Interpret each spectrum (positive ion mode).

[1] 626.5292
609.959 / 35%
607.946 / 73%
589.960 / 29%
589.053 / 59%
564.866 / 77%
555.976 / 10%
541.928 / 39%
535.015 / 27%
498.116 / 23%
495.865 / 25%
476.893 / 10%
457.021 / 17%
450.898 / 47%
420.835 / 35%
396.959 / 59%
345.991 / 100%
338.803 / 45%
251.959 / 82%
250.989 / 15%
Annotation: Likely inorganic or metal-containing ion. Eluted at 220 s.

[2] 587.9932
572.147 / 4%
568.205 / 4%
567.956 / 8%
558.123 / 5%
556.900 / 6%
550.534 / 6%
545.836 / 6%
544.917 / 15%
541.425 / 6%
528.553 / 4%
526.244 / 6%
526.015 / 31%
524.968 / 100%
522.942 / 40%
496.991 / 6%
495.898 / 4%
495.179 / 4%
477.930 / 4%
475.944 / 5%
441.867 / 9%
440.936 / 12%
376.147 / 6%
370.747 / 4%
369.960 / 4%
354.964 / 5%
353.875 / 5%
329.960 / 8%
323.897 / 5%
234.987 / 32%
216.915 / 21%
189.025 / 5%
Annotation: Likely inorganic or metal-containing ion. Eluted at 297 s.

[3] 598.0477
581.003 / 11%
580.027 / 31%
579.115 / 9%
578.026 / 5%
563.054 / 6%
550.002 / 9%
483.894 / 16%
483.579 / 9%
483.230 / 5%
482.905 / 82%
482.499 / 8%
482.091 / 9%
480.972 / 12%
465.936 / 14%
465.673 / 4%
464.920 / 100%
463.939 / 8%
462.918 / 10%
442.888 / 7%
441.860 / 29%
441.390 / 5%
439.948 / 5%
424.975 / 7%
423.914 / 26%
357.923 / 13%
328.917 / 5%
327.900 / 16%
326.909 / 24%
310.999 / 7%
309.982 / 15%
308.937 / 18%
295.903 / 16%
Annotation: Likely inorganic or metal-containing ion. Eluted at 321 s.

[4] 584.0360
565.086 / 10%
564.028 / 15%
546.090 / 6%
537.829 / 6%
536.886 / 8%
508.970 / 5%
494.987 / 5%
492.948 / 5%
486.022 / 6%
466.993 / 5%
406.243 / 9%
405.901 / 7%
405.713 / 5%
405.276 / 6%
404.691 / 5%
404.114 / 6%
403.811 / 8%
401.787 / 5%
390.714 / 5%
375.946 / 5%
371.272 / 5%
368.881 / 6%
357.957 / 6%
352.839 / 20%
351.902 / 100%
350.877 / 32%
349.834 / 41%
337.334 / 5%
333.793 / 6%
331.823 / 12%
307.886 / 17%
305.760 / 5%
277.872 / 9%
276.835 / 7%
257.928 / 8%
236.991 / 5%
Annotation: Likely inorganic or metal-containing ion. Eluted at 334 s.

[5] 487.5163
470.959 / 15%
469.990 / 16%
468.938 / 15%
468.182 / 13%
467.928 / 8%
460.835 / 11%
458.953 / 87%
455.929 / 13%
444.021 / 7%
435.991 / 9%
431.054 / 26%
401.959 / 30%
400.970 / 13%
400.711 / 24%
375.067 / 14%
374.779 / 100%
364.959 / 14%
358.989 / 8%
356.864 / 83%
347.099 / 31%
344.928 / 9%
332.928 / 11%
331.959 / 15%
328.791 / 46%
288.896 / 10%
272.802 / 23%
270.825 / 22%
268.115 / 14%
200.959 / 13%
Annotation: Likely inorganic or metal-containing ion. Eluted at 391 s.

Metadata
Sample origin: Fungi
MS platform: amaZon X
Preparation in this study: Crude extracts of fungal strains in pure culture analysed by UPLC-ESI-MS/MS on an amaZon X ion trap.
Material: crude extract of pure fungal culture
Setting: root endosphere isolate
Method: UPLC-ESI-MS/MS, amaZon X
Dataset: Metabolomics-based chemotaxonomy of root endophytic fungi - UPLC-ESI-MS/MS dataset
Keywords: Endophytes, Fungi
